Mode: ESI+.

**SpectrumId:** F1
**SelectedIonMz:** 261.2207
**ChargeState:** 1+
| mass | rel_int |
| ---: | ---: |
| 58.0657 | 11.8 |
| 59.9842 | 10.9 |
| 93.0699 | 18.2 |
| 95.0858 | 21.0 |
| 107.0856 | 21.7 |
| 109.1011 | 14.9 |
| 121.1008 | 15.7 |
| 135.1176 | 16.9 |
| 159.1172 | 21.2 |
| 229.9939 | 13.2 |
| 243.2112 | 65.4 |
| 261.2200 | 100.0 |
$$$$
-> Ion formula C18H29O+; adduct and structure open. This scan alone may not settle the call. It comes off at 511 s.
Peak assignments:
93.0699: C7H9+
95.0858: C7H11+
107.0856: C8H11+
109.1011: C8H13+
121.1008: C9H13+
135.1176: C10H15+
159.1172: C12H15+
243.2112: C18H27+
261.2200: C18H29O+ (precursor)

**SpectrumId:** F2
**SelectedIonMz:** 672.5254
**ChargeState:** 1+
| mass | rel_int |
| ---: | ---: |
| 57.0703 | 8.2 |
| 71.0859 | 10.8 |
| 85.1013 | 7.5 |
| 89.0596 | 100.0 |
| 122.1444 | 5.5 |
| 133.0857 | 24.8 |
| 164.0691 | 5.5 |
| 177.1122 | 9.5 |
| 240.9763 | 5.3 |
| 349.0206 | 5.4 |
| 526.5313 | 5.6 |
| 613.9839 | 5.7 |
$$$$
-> Tentatively CCCCCCCCCCCCCCOCCOCCOCCOCCOCCOCCOCCOCCOCCOCCO or a related isomer (C34H70O11, [M+NH4]+). Likely class: Organooxygen compounds. It comes off at 468 s.
Peak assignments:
57.0703: C4H9+
71.0859: C5H11+
85.1013: C6H13+
89.0596: C4H9O2+
133.0857: C6H13O3+
177.1122: C8H17O4+
Possible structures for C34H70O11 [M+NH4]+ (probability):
CCCCCCCCCCCCCCOCCOCCOCCOCCOCCOCCOCCOCCOCCOCCO (52%)
none of these (48%)

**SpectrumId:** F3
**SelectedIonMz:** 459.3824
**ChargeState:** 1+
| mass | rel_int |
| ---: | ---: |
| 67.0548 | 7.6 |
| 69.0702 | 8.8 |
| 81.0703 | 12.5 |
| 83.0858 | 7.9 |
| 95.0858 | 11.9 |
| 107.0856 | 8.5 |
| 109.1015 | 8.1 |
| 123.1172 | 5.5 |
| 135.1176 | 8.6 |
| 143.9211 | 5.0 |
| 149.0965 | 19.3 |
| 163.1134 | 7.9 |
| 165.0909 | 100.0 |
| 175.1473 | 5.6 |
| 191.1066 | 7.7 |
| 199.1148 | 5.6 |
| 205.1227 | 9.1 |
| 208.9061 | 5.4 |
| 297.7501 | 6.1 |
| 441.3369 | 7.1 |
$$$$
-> Ion C30H51O3+, likely [M+H]+ of C30H50O3; structure open. Likely class: Prenol lipids. It comes off at 472 s.
Peak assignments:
67.0548: C5H7+
69.0702: C5H9+
81.0703: C6H9+
83.0858: C6H11+
95.0858: C7H11+
107.0856: C8H11+
109.1015: C8H13+
123.1172: C9H15+
135.1176: C10H15+
149.0965: C10H13O+
165.0909: C10H13O2+
175.1473: C13H19+
191.1066: C12H15O2+
205.1227: C13H17O2+
Possible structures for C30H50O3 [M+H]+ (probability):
CC(=O)C(C)CCCC(C)CCCC(C)CCCC1(C)CCc2c(C)c(O)c(C)c(C)c2O1 (12%)
none of these (88%)

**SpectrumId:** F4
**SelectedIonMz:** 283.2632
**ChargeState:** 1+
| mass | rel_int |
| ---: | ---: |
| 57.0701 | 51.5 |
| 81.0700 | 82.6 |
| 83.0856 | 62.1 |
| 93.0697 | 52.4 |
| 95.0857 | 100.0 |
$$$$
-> Tentatively the lipid FA 18:1 (C18H34O2, [M+H]+). It comes off at 413 s.
Peak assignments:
57.0701: C4H9+
81.0700: C6H9+
83.0856: C6H11+
93.0697: C7H9+
95.0857: C7H11+

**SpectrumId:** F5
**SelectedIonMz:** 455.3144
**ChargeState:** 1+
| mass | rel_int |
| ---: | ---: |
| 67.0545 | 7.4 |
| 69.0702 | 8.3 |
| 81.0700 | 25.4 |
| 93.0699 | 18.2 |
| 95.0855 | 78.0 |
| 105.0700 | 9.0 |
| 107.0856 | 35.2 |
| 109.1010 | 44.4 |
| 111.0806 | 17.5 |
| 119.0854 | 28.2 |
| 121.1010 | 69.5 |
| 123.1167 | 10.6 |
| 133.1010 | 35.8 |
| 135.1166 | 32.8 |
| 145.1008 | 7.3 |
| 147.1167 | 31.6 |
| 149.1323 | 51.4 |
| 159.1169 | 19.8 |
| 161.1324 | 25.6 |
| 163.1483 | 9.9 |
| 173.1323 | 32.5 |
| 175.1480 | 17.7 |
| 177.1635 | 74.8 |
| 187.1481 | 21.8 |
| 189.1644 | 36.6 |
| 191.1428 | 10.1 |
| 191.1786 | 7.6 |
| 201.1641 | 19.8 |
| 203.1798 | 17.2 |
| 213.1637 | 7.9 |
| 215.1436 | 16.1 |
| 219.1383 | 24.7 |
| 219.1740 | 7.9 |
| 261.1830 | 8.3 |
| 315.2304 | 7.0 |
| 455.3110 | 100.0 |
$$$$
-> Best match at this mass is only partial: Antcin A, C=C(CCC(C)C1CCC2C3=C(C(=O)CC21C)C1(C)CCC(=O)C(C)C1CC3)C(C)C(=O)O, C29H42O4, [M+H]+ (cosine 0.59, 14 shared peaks). Tentative formulas, best first: C29H43O4+ (score 0.88, explains 100%). If C29H43O4+: main product ions: 315.2304 C21H31O2+, 219.1740 C15H23O+, 219.1383 C14H19O2+, 215.1436 C15H19O+, 213.1637 C16H21+, 203.1798 C15H23+, 201.1641 C15H21+, 191.1786 C14H23+, 191.1428 C13H19O+, 189.1644 C14H21+, 187.1481 C14H19+, 177.1635 C13H21+, 175.1480 C13H19+, 173.1323 C13H17+, 163.1483 C12H19+, 161.1324 C12H17+, 159.1169 C12H15+, 149.1323 C11H17+, 147.1167 C11H15+, 145.1008 C11H13+, 135.1166 C10H15+, 133.1010 C10H13+, 123.1167 C9H15+, 121.1010 C9H13+, 119.0854 C9H11+, 111.0806 C7H11O+, 109.1010 C8H13+, 107.0856 C8H11+, 105.0700 C8H9+, 95.0855 C7H11+, 93.0699 C7H9+, 81.0700 C6H9+, 69.0702 C5H9+, 67.0545 C5H7+. It comes off at 402 s.

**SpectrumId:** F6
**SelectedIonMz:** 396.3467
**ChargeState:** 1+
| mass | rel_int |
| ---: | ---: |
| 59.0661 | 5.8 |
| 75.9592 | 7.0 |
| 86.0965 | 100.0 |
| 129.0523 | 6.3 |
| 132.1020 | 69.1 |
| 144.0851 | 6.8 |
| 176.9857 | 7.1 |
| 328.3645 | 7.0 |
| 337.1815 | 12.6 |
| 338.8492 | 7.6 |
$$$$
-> Ion C24H46NO3+, likely [M+H]+ of C24H45NO3; structure open. Likely class: Carboxylic acids and derivatives. This scan alone may not settle the call. It comes off at 503 s.
Peak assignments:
86.0965: C5H12N+
132.1020: C6H14NO2+

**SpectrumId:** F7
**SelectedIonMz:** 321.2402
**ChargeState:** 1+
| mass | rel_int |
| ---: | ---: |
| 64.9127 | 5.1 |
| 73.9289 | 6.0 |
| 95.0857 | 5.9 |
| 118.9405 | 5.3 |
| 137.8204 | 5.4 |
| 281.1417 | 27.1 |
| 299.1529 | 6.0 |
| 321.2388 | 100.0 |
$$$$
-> Ion formula C18H34NaO3+; adduct and structure open. Another ion of the same compound would help confirm this. It comes off at 387 s.

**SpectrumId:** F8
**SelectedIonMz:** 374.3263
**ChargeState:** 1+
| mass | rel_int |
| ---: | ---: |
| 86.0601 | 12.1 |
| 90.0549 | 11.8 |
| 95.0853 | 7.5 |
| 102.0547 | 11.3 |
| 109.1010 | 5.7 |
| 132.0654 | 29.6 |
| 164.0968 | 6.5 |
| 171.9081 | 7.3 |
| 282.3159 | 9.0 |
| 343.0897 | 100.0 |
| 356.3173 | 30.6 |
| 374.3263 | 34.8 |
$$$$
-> Ion formula C21H44NO4+; adduct and structure open. This scan alone may not settle the call. It comes off at 376 s.

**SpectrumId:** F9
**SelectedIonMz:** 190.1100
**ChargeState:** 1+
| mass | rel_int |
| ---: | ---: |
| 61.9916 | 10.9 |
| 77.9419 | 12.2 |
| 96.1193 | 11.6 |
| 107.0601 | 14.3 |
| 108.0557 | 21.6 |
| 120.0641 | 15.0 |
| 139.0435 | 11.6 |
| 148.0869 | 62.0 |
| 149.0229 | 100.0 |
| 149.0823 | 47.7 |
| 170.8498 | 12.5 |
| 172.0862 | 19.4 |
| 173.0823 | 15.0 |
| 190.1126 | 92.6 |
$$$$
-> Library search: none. No confident formula. Fragments with one fitting formula: 149.0823 C7H9N4+, 148.0869 C8H10N3+, 108.0557 C5H6N3+, 107.0601 C6H7N2+. It comes off at 528 s.

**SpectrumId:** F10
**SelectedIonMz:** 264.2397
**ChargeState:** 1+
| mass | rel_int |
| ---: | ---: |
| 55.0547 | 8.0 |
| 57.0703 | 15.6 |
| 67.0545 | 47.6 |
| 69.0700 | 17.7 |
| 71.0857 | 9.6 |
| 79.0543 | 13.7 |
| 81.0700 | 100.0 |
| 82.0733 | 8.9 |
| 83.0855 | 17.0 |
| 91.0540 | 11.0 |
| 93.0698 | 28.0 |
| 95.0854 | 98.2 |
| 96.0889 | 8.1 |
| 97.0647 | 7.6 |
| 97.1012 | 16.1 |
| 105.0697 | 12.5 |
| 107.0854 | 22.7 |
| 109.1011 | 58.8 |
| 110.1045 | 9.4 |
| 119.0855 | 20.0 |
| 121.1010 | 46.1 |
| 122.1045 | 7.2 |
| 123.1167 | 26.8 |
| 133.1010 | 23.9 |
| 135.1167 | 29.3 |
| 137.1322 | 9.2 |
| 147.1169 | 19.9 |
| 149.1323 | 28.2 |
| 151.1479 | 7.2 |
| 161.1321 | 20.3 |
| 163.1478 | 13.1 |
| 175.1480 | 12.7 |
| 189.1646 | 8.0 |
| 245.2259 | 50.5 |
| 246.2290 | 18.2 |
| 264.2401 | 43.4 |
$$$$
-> Best ion formula, uncertain: C18H31O+. The selected precursor is its M+1 isotope peak. It comes off at 447 s.

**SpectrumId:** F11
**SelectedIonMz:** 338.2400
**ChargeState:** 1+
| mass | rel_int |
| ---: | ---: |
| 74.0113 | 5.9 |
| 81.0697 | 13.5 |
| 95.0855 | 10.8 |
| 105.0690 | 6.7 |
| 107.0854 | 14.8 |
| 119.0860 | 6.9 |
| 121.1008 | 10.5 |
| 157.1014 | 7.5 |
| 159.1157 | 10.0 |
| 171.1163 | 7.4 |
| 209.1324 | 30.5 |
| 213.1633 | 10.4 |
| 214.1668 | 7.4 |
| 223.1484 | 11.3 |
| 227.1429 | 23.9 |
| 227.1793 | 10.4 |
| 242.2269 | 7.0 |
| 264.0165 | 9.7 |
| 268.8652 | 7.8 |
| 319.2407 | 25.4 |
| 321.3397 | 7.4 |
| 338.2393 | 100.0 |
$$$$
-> Best ion formula, uncertain: C20H33O4+. The selected precursor is its M+1 isotope peak. It comes off at 337 s.

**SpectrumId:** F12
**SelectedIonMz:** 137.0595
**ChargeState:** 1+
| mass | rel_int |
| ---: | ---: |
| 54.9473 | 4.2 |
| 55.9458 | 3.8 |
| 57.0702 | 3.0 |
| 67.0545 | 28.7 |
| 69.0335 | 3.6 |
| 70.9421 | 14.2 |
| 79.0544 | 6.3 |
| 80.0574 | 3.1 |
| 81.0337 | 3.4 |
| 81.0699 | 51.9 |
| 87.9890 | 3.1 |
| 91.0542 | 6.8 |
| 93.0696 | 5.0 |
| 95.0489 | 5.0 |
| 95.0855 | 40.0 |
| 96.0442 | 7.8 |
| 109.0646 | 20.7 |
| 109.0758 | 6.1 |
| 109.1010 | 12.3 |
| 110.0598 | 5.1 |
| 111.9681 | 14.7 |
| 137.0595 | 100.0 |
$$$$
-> Ion formula C8H9O2+; adduct and structure open. This scan alone may not settle the call. It comes off at 359 s.
Peak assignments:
67.0545: C5H7+
69.0335: C4H5O+
79.0544: C6H7+
81.0337: C5H5O+
81.0699: C6H9+
91.0542: C7H7+
93.0696: C7H9+
95.0489: C6H7O+
109.0646: C7H9O+
137.0595: C8H9O2+ (precursor)

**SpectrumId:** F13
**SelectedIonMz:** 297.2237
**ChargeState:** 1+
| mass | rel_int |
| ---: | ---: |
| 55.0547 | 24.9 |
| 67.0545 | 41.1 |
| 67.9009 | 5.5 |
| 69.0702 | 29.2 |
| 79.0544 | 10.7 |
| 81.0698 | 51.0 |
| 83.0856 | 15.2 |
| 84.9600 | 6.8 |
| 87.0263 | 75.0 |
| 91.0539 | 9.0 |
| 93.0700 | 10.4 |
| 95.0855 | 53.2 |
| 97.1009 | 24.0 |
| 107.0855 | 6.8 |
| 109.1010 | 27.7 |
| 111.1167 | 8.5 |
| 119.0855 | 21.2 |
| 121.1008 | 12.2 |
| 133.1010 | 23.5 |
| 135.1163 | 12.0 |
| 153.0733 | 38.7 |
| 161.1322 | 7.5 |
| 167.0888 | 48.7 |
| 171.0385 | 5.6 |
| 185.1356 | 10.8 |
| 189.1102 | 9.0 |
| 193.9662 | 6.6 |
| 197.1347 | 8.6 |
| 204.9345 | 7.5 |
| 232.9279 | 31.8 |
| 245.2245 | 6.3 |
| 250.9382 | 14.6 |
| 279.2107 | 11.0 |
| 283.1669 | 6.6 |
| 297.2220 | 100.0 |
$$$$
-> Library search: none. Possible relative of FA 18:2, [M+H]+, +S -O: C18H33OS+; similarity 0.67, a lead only. Tentative formulas, best first: C18H33OS+ (score 0.23, explains 88%). Fragments with one fitting formula: 135.1163 C10H15+, 121.1008 C9H13+, 111.1167 C8H15+, 109.1010 C8H13+, 107.0855 C8H11+, 97.1009 C7H13+, 95.0855 C7H11+, 93.0700 C7H9+, 91.0539 C7H7+, 83.0856 C6H11+, 81.0698 C6H9+, 79.0544 C6H7+, 69.0702 C5H9+, 67.0545 C5H7+, 55.0547 C4H7+. It comes off at 417 s.

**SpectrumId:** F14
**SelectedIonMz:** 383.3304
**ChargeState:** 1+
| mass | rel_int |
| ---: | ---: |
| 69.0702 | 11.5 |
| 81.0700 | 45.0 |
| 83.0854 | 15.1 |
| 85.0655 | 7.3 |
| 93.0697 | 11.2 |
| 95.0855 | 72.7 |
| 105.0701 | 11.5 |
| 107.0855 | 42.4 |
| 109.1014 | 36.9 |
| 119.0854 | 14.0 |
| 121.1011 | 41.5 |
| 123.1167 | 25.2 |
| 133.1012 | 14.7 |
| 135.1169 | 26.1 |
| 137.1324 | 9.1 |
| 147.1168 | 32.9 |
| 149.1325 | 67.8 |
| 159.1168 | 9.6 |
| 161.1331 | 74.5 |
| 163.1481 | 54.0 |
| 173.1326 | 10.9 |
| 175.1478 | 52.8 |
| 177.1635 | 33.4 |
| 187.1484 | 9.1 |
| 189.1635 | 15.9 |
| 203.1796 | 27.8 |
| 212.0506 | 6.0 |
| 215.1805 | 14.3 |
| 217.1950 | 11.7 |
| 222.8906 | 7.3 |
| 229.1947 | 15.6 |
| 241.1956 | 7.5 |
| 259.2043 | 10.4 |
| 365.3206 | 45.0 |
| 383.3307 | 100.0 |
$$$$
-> Ion C27H43O+, likely [M+H]+ of C27H42O; structure open. Likely class: Steroids and steroid derivatives. It comes off at 427 s.
Peak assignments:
69.0702: C5H9+
81.0700: C6H9+
83.0854: C6H11+
85.0655: C5H9O+
93.0697: C7H9+
95.0855: C7H11+
105.0701: C8H9+
107.0855: C8H11+
109.1014: C8H13+
119.0854: C9H11+
121.1011: C9H13+
123.1167: C9H15+
133.1012: C10H13+
135.1169: C10H15+
137.1324: C10H17+
147.1168: C11H15+
149.1325: C11H17+
159.1168: C12H15+
161.1331: C12H17+
163.1481: C12H19+
173.1326: C13H17+
175.1478: C13H19+
177.1635: C13H21+
187.1484: C14H19+
189.1635: C14H21+
203.1796: C15H23+
217.1950: C16H25+
229.1947: C17H25+
241.1956: C18H25+
365.3206: C27H41+
383.3307: C27H43O+ (precursor)

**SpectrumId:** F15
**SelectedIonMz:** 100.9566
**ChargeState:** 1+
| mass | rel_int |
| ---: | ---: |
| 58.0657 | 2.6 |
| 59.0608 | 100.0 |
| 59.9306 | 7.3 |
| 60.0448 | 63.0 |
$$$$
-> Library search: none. No confident formula. It comes off at 542 s.

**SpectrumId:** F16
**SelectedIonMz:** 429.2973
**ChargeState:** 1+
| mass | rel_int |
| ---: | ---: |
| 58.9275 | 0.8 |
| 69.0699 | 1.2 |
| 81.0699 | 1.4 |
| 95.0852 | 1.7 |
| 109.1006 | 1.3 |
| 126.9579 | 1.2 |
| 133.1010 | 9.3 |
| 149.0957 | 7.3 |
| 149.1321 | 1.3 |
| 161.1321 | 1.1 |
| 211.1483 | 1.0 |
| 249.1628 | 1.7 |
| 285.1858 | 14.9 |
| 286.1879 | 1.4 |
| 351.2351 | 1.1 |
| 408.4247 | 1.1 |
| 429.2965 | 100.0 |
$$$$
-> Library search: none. No confident formula. Fragments with one fitting formula: 161.1321 C12H17+, 149.1321 C11H17+, 149.0957 C10H13O+, 133.1010 C10H13+, 109.1006 C8H13+, 95.0852 C7H11+, 81.0699 C6H9+, 69.0699 C5H9+. It comes off at 405 s.

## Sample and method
Sample origin: Mus musculus
MS platform: Q Exactive
Time: pre sleep deprivation
Treatment: MV
Method: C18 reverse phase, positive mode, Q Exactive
Sleep: sleep deprivation
Material: stool
Extract: methanol-water (1:1)
Strain: C57BL/6N
Latitude and longitude as deposited: 42.06 N, 87.67 W
Study: ONR Primary - Stool
Tags: sleep, GNPS, ONR, Stool, Metabolomics
